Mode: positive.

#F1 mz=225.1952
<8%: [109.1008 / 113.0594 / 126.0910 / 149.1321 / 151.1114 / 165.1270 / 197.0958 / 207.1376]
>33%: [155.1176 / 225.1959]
Ion C13H25N2O+, likely [M+H]+ of C13H24N2O; structure open. Retention time: 6.5 min.
Peak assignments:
109.1008 = C8H13+ loss of C5H12N2O
126.0910 = C7H12NO+ loss of C6H13N
149.1321 = C11H17+ loss of C2H8N2O
155.1176 = C8H15N2O+ loss of C5H10
225.1959 = precursor

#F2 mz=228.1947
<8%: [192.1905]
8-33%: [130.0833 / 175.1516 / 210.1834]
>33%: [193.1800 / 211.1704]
The ion is C13H26NO2+. Retention time: 6.5 min.

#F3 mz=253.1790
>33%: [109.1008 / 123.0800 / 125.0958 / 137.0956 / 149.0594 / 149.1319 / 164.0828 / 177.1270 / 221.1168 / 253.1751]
By mass alone: 149.1319 C11H17+, 137.0956 C9H13O+, 125.0958 C8H13O+, 123.0800 C8H11O+, 109.1008 C8H13+. Formula: undetermined. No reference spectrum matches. Retention time: 6.8 min.

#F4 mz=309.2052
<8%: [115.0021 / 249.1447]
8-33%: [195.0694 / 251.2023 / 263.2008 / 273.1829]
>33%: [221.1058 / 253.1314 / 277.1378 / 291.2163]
The ion is C18H29O4+. This scan alone may not settle the call. Much of the strong signal is not assigned to this ion. Retention time: 7.0 min.

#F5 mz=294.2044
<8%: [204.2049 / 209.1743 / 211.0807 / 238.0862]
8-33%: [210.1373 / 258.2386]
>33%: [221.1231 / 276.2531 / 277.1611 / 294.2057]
Best ion formula, uncertain: C17H28NO3+. This scan alone may not settle the call. Retention time: 6.0 min.

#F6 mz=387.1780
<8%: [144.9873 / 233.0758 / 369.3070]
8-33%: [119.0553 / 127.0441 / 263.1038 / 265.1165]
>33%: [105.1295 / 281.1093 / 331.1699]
Best ion formula, uncertain: C22H27O6+. This scan alone may not settle the call. Much of the strong signal is not assigned to this ion. Retention time: 6.7 min.

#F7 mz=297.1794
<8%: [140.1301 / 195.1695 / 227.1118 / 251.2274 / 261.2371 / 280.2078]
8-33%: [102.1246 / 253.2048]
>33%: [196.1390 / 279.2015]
Best ion formula, uncertain: C15H25N2O4+. This scan alone may not settle the call. Much of the strong signal is not assigned to this ion. Retention time: 6.9 min.

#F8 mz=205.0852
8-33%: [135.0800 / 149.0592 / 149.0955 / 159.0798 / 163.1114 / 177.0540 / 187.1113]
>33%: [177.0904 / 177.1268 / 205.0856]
Best ion formula, uncertain: C12H13O3+. Retention time: 6.9 min.
Peak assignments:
135.0800 = C9H11O+ loss of C3H2O2
149.0592 = C9H9O2+ loss of C3H4O
149.0955 = C10H13O+ loss of C2O2
159.0798 = C11H11O+ loss of CH2O2
177.0540 = C10H9O3+ loss of C2H4
177.0904 = C11H13O2+ loss of CO
205.0856 = precursor

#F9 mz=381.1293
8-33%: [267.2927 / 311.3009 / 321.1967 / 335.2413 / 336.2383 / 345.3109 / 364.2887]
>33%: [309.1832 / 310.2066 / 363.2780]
Best ion formula, uncertain: C20H22NaO6+. This scan alone may not settle the call. Retention time: 6.5 min.

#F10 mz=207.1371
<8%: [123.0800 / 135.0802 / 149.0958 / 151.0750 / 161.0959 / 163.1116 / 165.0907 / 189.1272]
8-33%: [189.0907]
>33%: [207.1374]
Ion C13H19O2+, likely [M+H]+ of C13H18O2; structure open. Retention time: 6.4 min.
Peak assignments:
123.0800 = C8H11O+ loss of C5H8O
135.0802 = C9H11O+ loss of C4H8O
149.0958 = C10H13O+ loss of C3H6O
151.0750 = C9H11O2+ loss of C4H8
161.0959 = C11H13O+ loss of C2H6O
163.1116 = C11H15O+ loss of C2H4O
165.0907 = C10H13O2+ loss of C3H6
189.1272 = C13H17O+ loss of H2O
207.1374 = precursor

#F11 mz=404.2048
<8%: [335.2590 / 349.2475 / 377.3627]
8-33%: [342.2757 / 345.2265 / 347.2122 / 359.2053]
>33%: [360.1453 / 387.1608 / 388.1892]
Best ion formula, uncertain: C22H30NO6+. This scan alone may not settle the call. Retention time: 6.1 min.

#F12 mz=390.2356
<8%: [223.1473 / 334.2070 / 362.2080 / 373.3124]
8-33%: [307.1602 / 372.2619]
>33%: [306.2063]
Ion C21H32N3O4+, likely [M+H]+ of C21H31N3O4; structure open. This scan alone may not settle the call. Retention time: 6.9 min.
Peak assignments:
223.1473 = C17H19+ loss of C4H13N3O4
306.2063 = C18H28NO3+ loss of C3H4N2O

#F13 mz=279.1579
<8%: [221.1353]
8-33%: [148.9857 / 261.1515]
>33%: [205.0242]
The ion is C16H23O4+. This scan alone may not settle the call. Much of the strong signal is not assigned to this ion. Retention time: 6.9 min.

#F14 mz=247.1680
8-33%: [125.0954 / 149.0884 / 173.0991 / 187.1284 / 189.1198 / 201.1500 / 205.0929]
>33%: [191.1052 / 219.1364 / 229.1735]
Best ion formula, uncertain: C16H23O2+. Much of the strong signal is not assigned to this ion. Retention time: 6.4 min.

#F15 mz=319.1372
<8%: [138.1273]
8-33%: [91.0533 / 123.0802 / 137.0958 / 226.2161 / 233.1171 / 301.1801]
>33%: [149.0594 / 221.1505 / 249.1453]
By mass alone: 138.1273 C9H16N+, 137.0958 C9H13O+, 123.0802 C8H11O+, 91.0533 C7H7+. Formula: undetermined. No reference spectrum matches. Retention time: 6.6 min.

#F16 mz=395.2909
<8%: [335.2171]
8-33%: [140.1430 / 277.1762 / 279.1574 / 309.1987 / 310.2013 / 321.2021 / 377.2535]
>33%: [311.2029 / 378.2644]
Precursor loses NH3 to 378.2644. By mass alone: 140.1430 C9H18N+. Formula: undetermined. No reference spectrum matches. Retention time: 6.7 min.

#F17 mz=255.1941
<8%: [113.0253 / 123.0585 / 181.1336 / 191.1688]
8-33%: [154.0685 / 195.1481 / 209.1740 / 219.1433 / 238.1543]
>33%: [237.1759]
The ion is C15H27O3+. This scan alone may not settle the call. Much of the strong signal is not assigned to this ion. Retention time: 6.6 min.

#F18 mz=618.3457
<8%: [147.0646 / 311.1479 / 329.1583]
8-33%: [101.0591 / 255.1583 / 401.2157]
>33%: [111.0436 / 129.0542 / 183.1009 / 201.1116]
[M+NH4]+ of C30H48O12, probably (AA-BD)3 cyclic, O=C1CCCCC(=O)OCCCCOC(=O)CCCCC(=O)OCCCCOC(=O)CCCCC(=O)OCCCCO1. Likely class: Carboxylic acids and derivatives. Retention time: 6.8 min.
Peak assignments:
101.0591 = C5H9O2+
111.0436 = C6H7O2+
129.0542 = C6H9O3+
147.0646 = C6H11O4+
183.1009 = C10H15O3+
201.1116 = C10H17O4+
255.1583 = C14H23O4+
311.1479 = C16H23O6+
329.1583 = C16H25O7+
401.2157 = C20H33O8+
Ranked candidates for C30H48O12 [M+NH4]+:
(AA-BD)3 cyclic, O=C1CCCCC(=O)OCCCCOC(=O)CCCCC(=O)OCCCCOC(=O)CCCCC(=O)OCCCCO1 0.82
not listed 0.18

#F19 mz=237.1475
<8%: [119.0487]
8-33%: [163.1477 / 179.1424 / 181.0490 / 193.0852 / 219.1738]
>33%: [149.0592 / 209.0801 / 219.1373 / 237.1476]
Ion C14H21O3+, likely [M+H]+ of C14H20O3; structure open. Retention time: 6.5 min.

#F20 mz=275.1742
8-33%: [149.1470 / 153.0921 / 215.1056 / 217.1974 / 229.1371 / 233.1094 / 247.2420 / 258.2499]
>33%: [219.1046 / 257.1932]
Best ion formula, uncertain: C16H23N2O2+. Another ion of the same compound would help confirm this. Retention time: 6.2 min.

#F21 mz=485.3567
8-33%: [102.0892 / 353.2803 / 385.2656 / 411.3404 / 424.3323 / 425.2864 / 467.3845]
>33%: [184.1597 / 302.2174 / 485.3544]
Ion C26H49N2O6+, likely [M+H]+ of C26H48N2O6; structure open. This scan alone may not settle the call. Retention time: 6.1 min.
Peak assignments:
353.2803 = C20H37N2O3+ loss of C6H12O3
425.2864 = C24H41O6+ loss of C2H8N2
485.3544 = precursor
Ranked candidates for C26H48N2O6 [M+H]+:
CC1(C)CC(OC(=O)CCC(=O)OC2CC(C)(C)N(CCO)C(C)(C)C2)CC(C)(C)N1CCO 0.40
CCON1C(C)(C)CC(OC(=O)CCC(=O)OC2CC(C)(C)N(OCC)C(C)(C)C2)CC1(C)C 0.07
not listed 0.53

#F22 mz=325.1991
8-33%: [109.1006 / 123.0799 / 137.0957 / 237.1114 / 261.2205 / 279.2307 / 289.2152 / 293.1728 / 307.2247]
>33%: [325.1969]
Precursor loses CH4O to 293.1728. By mass alone: 137.0957 C9H13O+, 123.0799 C8H11O+, 109.1006 C8H13+. Formula: undetermined. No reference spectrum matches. Retention time: 6.1 min.

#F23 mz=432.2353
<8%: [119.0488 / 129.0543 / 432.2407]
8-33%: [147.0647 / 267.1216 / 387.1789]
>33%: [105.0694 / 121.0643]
Best ion formula, uncertain: C24H34NO6+. Retention time: 6.0 min.
Peak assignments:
105.0694 = C8H9+
121.0643 = C8H9O+
129.0543 = C6H9O3+
147.0647 = C6H11O4+
267.1216 = C14H19O5+ loss of C10H15NO
387.1789 = C22H27O6+ loss of C2H7N
432.2407 = precursor

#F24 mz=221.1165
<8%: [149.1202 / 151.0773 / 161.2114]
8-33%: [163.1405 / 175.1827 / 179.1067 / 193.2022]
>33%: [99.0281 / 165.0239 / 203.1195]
The ion is C13H17O3+. This scan alone may not settle the call. Much of the strong signal is not assigned to this ion. Retention time: 6.0 min.

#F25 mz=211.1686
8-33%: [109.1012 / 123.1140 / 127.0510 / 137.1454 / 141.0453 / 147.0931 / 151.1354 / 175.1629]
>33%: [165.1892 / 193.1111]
The ion is C13H23O2+. This scan alone may not settle the call. Much of the strong signal is not assigned to this ion. Retention time: 6.7 min.

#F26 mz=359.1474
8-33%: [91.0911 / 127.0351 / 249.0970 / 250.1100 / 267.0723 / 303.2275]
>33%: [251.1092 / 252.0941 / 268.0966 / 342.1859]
The ion is C20H23O6+. This scan alone may not settle the call. Much of the strong signal is not assigned to this ion. Retention time: 6.4 min.

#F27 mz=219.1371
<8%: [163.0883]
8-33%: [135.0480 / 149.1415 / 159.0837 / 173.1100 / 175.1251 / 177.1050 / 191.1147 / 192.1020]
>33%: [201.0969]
The ion is C14H19O2+. This scan alone may not settle the call. Much of the strong signal is not assigned to this ion. Retention time: 6.2 min.

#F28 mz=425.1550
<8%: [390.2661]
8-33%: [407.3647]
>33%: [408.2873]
Best ion formula, uncertain: C22H26NaO7+. Another ion of the same compound would help confirm this. Much of the strong signal is not assigned to this ion. Retention time: 7.0 min.

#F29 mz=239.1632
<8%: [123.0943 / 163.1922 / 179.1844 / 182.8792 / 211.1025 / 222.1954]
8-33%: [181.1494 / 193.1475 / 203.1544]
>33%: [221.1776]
The ion is C14H23O3+. This scan alone may not settle the call. Much of the strong signal is not assigned to this ion. Retention time: 7.0 min.

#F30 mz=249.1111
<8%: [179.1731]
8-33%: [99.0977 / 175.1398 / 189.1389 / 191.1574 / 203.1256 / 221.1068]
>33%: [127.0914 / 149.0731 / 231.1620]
The ion is C14H17O4+. This scan alone may not settle the call. Much of the strong signal is not assigned to this ion. Retention time: 6.3 min.

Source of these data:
Organism: Homo sapiens
Instrument: LTQ Orbitrap Velos
Preparation in this study: MPLEx chloroform/methanol extraction, lipid (organic) phase analysed by LC-MS/MS on LTQ Orbitrap Velos, HSS T3 column, positive mode.
Material: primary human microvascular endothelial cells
Treatment: mock infection
Time: 36 h
Extract: MPLEx chloroform phase (lipids)
Method: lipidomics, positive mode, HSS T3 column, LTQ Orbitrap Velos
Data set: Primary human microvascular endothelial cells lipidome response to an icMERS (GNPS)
Tags: omics, lipidomics, MERS-CoV
MassIVE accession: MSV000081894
